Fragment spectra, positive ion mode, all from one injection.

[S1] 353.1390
86.097 9%; 103.076 10% <C5H11O2+>; 107.050 39% <C7H7O+>; 131.050 11% <C9H7O+>; 159.092 13%; 167.071 100% <C9H11O3+>; 168.074 10%; 176.048 7%; 188.071 13%; 191.071 53% <C11H11O3+>; 192.075 7%; 199.076 17% <C13H11O2+>; 201.103 13%; 233.097 12% <C17H13O+>; 247.108 24%; 260.084 9%; 261.091 22%; 278.095 9%; 289.087 23% <C19H13O3+ loss of C2H8O2>; 290.092 13%; 293.117 12%; 294.111 10%; 306.089 9%; 307.095 7%; 308.186 6%; 321.113 35% <C20H17O4+ loss of CH4O>; 322.117 13%; 353.139 82% <precursor>
Annotation: Tentative composition C21H21O5+. RT = 718 s

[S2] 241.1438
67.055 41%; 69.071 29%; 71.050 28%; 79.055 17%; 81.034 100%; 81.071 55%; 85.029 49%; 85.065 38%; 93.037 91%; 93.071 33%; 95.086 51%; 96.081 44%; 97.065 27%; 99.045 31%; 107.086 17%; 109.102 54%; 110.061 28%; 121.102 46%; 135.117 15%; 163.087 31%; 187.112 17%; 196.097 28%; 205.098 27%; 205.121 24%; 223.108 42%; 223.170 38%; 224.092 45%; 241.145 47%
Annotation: Losses from the precursor: 3 H2O to 187.112, C5H8O4 to 109.102, C6H10O4 to 95.086. Small ions: 135.117 C10H15+, 121.102 C9H13+, 109.102 C8H13+, 107.086 C8H11+, 99.045 C5H7O2+, 97.065 C6H9O+, 96.081 C6H10N+, 95.086 C7H11+, 93.071 C7H9+, 85.065 C5H9O+, 85.029 C4H5O2+, 81.071 C6H9+, 81.034 C5H5O+, 79.055 C6H7+, 71.050 C4H7O+, 69.071 C5H9+, 67.055 C5H7+. Formula: undetermined. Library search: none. RT = 716 s

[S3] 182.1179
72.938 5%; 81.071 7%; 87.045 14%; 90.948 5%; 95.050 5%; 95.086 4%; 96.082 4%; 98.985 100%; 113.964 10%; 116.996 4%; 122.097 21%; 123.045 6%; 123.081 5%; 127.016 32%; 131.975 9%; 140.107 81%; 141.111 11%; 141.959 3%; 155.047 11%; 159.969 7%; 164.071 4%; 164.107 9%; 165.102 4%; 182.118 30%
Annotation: Tentative composition C10H16NO2+. Much of the strong signal is not assigned to this ion. RT = 717 s

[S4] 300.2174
67.055 19% <C5H7+>; 69.071 31% <C5H9+>; 79.055 32% <C6H7+>; 81.071 48% <C6H9+>; 84.081 32%; 86.097 18%; 89.060 100%; 93.071 44% <C7H9+>; 95.086 43% <C7H11+>; 105.071 31% <C8H9+>; 106.050 38%; 107.050 34% <C7H7O+>; 107.086 19% <C8H11+>; 109.102 18% <C8H13+>; 119.086 32% <C9H11+>; 126.092 81%; 133.086 43%; 148.076 61%; 153.070 34% <C12H9+>; 181.065 60%; 195.114 33%; 198.067 23%; 213.092 29%; 226.063 38%; 241.087 54%; 258.090 34%; 269.082 19%; 283.174 94%
Annotation: Tentative composition C16H30NO4+. RT = 718 s

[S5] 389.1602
91.055 8% <C7H7+>; 105.071 3%; 107.050 5% <C7H7O+>; 119.050 3%; 123.045 3%; 129.071 4%; 147.081 4%; 151.076 6% <C9H11O2+>; 161.060 9% <C10H9O2+>; 167.071 100% <C9H11O3+>; 168.074 9%; 175.076 21% <C11H11O2+>; 179.071 17% <C10H11O3+>; 187.076 5% <C12H11O2+>; 191.071 8% <C11H11O3+>; 193.087 4% <C11H13O3+>; 205.086 4%; 249.092 3%; 281.118 3%; 309.112 5%; 341.139 7% <C20H21O5+ loss of CH4O2>; 359.150 6%; 371.149 5%
Annotation: Ion C21H25O7+, likely [M+H]+ of C21H24O7; structure open. RT = 717 s.
Ranked candidates for C21H24O7 [M+H]+: Simulanol, COc1cc(C2Oc3c(OC)cc(C=CCO)cc3C2CO)cc(OC)c1O 0.18; Medioresil, COc1cc(C2OCC3C(c4cc(OC)c(O)c(OC)c4)OCC23)ccc1O 0.05; not listed 0.77

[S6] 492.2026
91.055 4%; 103.055 4%; 115.055 4%; 119.050 5% <C8H7O+>; 121.065 26% <C8H9O+>; 122.036 5%; 131.050 5% <C9H7O+>; 137.060 100% <C8H9O2+>; 138.063 4%; 151.076 10% <C9H11O2+>; 160.052 4%; 161.060 6% <C10H9O2+>; 163.076 9% <C10H11O2+>; 175.076 23% <C11H11O2+>; 187.076 6% <C12H11O2+>; 201.055 17% <C12H9O3+>; 203.071 5% <C12H11O3+>; 205.086 8%; 211.076 3%; 284.069 4%; 287.129 9% <C17H19O4+>; 299.093 9% <C17H15O5+>; 311.128 5%; 331.118 16%; 351.159 4%; 355.118 6%; 475.207 4%; 492.205 33% <precursor>
Annotation: Tentative composition C28H30NO7+. RT = 718 s

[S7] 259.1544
67.055 26% <C5H7+>; 91.055 33% <C7H7+>; 95.086 21% <C7H11+>; 105.071 28% <C8H9+>; 107.050 46% <C7H7O+>; 109.102 27% <C8H13+>; 119.086 52% <C9H11+>; 121.029 44% <C7H5O2+>; 121.065 28% <C8H9O+>; 122.097 21%; 123.045 23% <C7H7O2+>; 133.102 35% <C10H13+>; 135.045 27% <C8H7O2+>; 149.060 25%; 150.068 19%; 151.076 19%; 161.097 17% <C11H13O+ loss of C2H10O4>; 165.092 28% <C10H13O2+ loss of C3H10O3>; 179.107 24% <C11H15O2+ loss of C2H8O3>; 183.102 24% <C10H15O3+ loss of C3H8O2>; 197.118 27% <C11H17O3+ loss of C2H6O2>; 207.102 17% <C12H15O3+ loss of CH8O2>; 207.139 100%; 213.091 19%; 225.114 26% <C12H17O4+ loss of CH6O>; 225.149 31%; 243.124 18% <C12H19O5+ loss of CH4>; 244.121 18%
Annotation: Tentative composition C13H23O5+. RT = 715 s

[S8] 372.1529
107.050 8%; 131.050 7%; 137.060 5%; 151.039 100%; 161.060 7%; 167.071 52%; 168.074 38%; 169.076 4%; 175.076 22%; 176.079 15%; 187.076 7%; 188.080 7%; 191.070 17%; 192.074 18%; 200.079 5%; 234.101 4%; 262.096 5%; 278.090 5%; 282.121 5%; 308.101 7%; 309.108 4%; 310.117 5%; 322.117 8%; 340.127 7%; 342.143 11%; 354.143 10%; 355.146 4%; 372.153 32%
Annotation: Probably not a sample metabolite as such: calcium adduct ion, CaC10H28N4O8+. RT = 717 s

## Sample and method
Organism: Cyrtopodium glutiniferum
MS platform: Q Exactive Plus
Preparation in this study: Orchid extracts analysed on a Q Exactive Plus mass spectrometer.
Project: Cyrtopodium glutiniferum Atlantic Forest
